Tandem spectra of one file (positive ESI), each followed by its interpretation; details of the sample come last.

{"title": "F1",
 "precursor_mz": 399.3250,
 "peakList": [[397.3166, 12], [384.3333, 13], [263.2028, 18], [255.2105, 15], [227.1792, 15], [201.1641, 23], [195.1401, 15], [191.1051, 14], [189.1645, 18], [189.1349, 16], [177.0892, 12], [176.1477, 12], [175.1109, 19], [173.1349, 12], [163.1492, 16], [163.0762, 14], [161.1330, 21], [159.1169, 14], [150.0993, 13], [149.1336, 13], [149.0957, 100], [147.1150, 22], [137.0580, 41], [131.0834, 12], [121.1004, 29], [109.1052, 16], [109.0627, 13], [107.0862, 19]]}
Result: Tentative composition C27H43O2+. tR 570 s.

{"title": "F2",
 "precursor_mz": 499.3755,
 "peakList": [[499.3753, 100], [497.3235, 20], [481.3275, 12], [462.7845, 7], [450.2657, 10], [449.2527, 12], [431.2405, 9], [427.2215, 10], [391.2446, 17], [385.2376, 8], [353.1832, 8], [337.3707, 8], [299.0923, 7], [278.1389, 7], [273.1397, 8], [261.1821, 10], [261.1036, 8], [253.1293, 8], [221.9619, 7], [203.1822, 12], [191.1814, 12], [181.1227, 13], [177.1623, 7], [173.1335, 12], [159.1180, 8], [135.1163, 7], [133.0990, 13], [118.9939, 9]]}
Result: Tentative composition C30H52NaO4+. tR 577 s.

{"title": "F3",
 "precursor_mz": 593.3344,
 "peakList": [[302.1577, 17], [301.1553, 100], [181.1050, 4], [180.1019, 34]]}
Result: Composition C33H45N4O6+; not identified further. tR 581 s.

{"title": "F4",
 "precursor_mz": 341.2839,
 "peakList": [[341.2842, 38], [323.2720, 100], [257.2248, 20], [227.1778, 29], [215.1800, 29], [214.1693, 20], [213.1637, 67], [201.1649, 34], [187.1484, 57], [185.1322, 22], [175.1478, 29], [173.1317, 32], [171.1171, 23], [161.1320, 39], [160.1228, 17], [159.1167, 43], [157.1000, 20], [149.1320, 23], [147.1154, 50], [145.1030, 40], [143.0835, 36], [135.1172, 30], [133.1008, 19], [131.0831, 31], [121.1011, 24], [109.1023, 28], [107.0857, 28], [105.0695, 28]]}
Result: Ion C24H37O+, likely [M+H-2H2O]+ of C24H40O3; structure open. Estimated probability 0.77. tR 584 s.
Structure candidates, most likely first: 0.06 CC(CCC=O)C1CCC2C3C(O)CC4CCCCC4(C)C3CC(O)C12C as [M+H-2H2O]+; 0.05 CC(CCC=O)C1CCC2C3CCC4CC(=O)CCC4(C)C3CCC12C as [M+H-H2O]+; 0.04 Lithocholic acid, CC(CCC(=O)O)C1CCC2C3CCC4CC(O)CCC4(C)C3CCC12C as [M+H-2H2O]+; 0.03 CC(CCC=O)C1CCC2C3CC(O)C4CC(O)CCC4(C)C3CCC12C as [M+H-2H2O]+; 0.82 none of these
Peaks: m/z 341.2842 C24H37O+ precursor; m/z 323.2720 C24H35+ (loss of H2O); m/z 257.2248 C19H29+ (loss of C5H8O); m/z 213.1637 C16H21+; m/z 187.1484 C14H19+; m/z 185.1322 C14H17+; m/z 175.1478 C13H19+; m/z 173.1317 C13H17+; m/z 171.1171 C13H15+; m/z 161.1320 C12H17+; m/z 159.1167 C12H15+; m/z 157.1000 C12H13+; m/z 149.1320 C11H17+; m/z 135.1172 C10H15+; m/z 133.1008 C10H13+; m/z 121.1011 C9H13+; m/z 107.0857 C8H11+; m/z 105.0695 C8H9+

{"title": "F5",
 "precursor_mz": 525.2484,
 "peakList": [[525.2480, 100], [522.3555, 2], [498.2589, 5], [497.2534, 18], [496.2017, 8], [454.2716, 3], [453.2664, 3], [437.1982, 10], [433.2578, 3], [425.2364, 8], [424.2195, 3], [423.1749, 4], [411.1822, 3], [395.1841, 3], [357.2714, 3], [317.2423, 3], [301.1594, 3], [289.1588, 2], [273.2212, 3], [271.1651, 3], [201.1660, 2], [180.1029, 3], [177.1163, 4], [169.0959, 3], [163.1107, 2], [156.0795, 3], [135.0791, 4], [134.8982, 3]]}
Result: Neutral losses: CO to 497.2534. Formula: undetermined. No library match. tR 588 s.

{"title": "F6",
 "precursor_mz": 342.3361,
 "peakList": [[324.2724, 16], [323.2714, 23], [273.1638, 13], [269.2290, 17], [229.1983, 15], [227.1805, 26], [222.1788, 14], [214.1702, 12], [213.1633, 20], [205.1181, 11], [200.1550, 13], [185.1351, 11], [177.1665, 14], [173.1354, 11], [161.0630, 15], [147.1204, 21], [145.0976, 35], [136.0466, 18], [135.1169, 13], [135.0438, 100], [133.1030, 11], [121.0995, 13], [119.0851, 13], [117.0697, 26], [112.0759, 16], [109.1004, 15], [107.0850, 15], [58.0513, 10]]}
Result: By mass alone: 135.1169 C10H15+, 119.0851 C9H11+, 117.0697 C9H9+, 112.0759 C6H10NO+, 109.1004 C8H13+, 107.0850 C8H11+. Formula: undetermined. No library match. tR 589 s.

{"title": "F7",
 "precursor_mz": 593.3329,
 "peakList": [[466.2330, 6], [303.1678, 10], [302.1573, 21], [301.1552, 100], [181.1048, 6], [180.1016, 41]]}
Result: Ion C33H45N4O6+, likely [M+H]+ of C33H44N4O6; structure open. tR 591 s.

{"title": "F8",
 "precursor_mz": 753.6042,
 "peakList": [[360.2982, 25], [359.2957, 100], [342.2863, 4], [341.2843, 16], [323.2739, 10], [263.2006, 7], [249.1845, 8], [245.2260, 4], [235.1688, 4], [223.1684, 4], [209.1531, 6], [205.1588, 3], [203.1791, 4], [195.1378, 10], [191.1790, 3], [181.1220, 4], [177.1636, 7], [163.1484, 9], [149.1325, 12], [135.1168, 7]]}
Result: Composition C48H81O6+; not identified further. tR 594 s.

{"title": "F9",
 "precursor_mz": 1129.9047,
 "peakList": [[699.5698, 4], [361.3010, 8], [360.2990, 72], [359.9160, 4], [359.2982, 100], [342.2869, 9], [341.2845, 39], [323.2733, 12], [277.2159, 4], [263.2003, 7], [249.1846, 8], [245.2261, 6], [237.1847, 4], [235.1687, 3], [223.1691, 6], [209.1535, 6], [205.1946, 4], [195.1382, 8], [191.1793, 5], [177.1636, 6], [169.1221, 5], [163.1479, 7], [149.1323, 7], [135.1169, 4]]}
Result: By mass alone: 169.1221 C10H17O2+, 163.1479 C12H19+, 149.1323 C11H17+. Formula: undetermined. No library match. tR 595 s.

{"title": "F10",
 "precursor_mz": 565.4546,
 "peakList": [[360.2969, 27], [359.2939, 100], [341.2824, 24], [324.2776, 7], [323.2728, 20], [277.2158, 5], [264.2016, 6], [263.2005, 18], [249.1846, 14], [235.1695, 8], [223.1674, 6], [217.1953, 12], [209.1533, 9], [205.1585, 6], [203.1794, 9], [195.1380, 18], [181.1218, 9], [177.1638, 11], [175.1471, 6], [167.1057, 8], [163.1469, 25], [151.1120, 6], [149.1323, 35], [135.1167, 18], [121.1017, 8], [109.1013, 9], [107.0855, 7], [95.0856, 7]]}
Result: By mass alone: 151.1120 C10H15O+, 149.1323 C11H17+, 135.1167 C10H15+, 109.1013 C8H13+, 107.0855 C8H11+, 95.0856 C7H11+. Formula: undetermined. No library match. tR 596 s.

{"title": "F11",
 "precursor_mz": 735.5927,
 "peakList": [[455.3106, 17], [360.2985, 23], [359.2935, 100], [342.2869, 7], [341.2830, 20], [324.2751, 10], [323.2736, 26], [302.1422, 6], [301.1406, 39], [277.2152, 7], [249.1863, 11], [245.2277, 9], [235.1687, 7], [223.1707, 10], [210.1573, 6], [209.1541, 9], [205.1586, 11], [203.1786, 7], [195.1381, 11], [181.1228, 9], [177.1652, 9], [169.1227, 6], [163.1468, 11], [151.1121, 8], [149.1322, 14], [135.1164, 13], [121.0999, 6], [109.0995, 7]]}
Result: Tentatively CC(CCC(=O)OC1CCC2(C)C(CCC3C2CCC2(C)C(C(C)CCC(=O)O)CCC32)C1)C1CCC2C3CCC4CC(O)CCC4(C)C3CCC12C or a related isomer (C48H78O5, [M+H]+). Estimated probability 0.51. tR 596 s.
Structure candidates for C48H78O5 [M+H]+, most likely first: 0.25 CC(CCC(=O)OC1CCC2(C)C(CCC3C2CCC2(C)C(C(C)CCC(=O)O)CCC32)C1)C1CCC2C3CCC4CC(O)CCC4(C)C3CCC12C; 0.04 CC(CCC(=O)OC(=O)CCC(C)C1CCC2C3CCC4CC(O)CCC4(C)C3CCC12C)C1CCC2C3CCC4CC(O)CCC4(C)C3CCC12C; 0.71 none of these
Peaks: m/z 359.2935 C24H39O2+; m/z 341.2830 C24H37O+; m/z 323.2736 C24H35+; m/z 277.2152 C18H29O2+; m/z 235.1687 C15H23O2+; m/z 209.1541 C13H21O2+; m/z 205.1586 C14H21O+; m/z 203.1786 C15H23+; m/z 195.1381 C12H19O2+; m/z 181.1228 C11H17O2+; m/z 169.1227 C10H17O2+; m/z 151.1121 C10H15O+; m/z 149.1322 C11H17+; m/z 135.1164 C10H15+

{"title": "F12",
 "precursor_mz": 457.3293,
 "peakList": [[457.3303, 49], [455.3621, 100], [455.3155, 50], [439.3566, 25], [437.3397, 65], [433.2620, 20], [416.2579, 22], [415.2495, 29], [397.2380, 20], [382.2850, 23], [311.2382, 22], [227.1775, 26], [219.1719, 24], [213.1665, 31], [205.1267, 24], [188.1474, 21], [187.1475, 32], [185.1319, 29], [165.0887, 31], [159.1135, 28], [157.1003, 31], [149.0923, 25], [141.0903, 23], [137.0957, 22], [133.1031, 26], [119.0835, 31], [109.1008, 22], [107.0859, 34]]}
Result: Tentative composition C29H45O4+. A better scan would help confirm this. Much of the strong signal is not assigned to this ion. tR 602 s.

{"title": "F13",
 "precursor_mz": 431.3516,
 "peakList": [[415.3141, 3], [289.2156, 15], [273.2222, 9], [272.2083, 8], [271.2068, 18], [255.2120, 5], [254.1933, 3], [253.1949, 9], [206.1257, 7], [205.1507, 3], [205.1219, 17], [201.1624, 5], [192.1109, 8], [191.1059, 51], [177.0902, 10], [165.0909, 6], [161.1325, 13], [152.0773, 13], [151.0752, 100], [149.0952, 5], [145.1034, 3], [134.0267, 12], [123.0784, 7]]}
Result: Tentative composition C28H47O3+. Estimated probability 0.82. tR 611 s.
Structure candidates for C28H46O3 [M+H]+, most likely first: 0.13 Cc1c(O)cc2c(c1C)OC(C)(CCCC(C)CCCC(C)CCCC(C)C=O)CC2 (in silico); 0.04 Cc1c(O)cc2c(c1C)OC(C)(CCCC(C)CCCC(C)CCC1OC1(C)C)CC2 (in silico); 0.83 none of these
Peaks: m/z 289.2156 C19H29O2+; m/z 205.1219 C13H17O2+; m/z 201.1624 C15H21+; m/z 191.1059 C12H15O2+; m/z 177.0902 C11H13O2+; m/z 165.0909 C10H13O2+; m/z 161.1325 C12H17+; m/z 151.0752 C9H11O2+; m/z 149.0952 C10H13O+

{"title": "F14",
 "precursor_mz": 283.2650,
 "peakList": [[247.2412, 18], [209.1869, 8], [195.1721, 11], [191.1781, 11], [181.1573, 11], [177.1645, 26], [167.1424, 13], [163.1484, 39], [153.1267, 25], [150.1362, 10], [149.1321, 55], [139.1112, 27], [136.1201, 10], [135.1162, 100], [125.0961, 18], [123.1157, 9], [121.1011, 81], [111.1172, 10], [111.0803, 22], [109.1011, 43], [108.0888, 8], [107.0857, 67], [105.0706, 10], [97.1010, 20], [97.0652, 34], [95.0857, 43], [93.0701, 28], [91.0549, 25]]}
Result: By mass alone: 125.0961 C8H13O+, 111.1172 C8H15+, 109.1011 C8H13+, 95.0857 C7H11+. Formula: undetermined. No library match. tR 617 s.

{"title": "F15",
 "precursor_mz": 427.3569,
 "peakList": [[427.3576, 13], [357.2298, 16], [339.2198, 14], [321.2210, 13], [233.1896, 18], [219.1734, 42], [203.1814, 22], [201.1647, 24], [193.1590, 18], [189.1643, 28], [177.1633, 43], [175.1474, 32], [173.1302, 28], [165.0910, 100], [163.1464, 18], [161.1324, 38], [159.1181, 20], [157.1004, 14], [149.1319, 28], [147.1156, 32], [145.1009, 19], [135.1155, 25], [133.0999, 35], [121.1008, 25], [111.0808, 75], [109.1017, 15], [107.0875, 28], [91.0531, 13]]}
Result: Ion C29H47O2+, likely [M+H]+ of C29H46O2; structure open. Estimated probability 0.77. tR 624 s.
Peaks: m/z 427.3576 C29H47O2+ precursor; m/z 233.1896 C16H25O+; m/z 219.1734 C15H23O+; m/z 193.1590 C13H21O+; m/z 189.1643 C14H21+; m/z 177.1633 C13H21+; m/z 175.1474 C13H19+; m/z 165.0910 C10H13O2+; m/z 161.1324 C12H17+; m/z 157.1004 C12H13+; m/z 149.1319 C11H17+; m/z 147.1156 C11H15+; m/z 145.1009 C11H13+; m/z 135.1155 C10H15+; m/z 133.0999 C10H13+; m/z 121.1008 C9H13+; m/z 111.0808 C7H11O+; m/z 109.1017 C8H13+; m/z 91.0531 C7H7+

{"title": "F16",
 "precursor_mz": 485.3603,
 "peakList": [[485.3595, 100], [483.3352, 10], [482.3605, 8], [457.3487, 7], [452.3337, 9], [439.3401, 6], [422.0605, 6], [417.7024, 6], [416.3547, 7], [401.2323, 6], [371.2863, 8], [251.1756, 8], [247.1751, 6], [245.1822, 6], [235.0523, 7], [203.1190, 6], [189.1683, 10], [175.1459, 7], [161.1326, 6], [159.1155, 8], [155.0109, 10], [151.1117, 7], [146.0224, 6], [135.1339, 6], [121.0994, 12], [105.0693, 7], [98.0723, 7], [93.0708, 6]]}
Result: Tentative composition C31H49O4+. A better scan would help confirm this. tR 625 s.

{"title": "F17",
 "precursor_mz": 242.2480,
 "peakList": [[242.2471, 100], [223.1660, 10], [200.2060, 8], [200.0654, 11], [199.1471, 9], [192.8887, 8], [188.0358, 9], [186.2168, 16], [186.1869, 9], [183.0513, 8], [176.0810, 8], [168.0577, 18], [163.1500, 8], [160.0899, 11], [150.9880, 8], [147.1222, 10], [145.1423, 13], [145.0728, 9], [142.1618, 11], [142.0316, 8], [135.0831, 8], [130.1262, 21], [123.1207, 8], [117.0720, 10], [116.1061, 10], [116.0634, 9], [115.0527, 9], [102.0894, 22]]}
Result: Tentative composition C15H32NO+. A better scan would help confirm this. Much of the strong signal is not assigned to this ion. tR 631 s.

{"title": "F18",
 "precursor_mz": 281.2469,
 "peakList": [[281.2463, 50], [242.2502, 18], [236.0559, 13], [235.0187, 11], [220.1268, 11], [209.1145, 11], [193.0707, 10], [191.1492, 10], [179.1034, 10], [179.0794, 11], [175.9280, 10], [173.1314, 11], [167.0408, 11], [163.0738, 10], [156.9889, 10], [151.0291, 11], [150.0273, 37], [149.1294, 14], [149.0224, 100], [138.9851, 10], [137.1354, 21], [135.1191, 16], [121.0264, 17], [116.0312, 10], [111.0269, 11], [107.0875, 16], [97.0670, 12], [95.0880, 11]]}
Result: Composition C18H33O2+; not identified further. A better scan would help confirm this. Much of the strong signal is not assigned to this ion. tR 633 s.

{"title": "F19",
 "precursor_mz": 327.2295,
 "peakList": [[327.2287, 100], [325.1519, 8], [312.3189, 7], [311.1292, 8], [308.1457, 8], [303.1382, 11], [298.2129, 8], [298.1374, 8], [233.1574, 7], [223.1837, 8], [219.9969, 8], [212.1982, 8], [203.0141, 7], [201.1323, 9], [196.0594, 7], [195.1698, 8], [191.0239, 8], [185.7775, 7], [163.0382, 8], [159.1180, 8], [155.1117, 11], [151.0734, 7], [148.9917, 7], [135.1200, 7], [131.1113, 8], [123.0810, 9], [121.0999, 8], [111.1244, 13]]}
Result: Tentative composition C20H32NaO2+. A better scan would help confirm this. tR 634 s.

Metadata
The study covers: Homo sapiens, Rattus norvegicus
Mass spectrometer: maXis
Preparation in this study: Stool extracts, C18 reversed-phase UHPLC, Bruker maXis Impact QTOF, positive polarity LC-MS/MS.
Material: stool
Method: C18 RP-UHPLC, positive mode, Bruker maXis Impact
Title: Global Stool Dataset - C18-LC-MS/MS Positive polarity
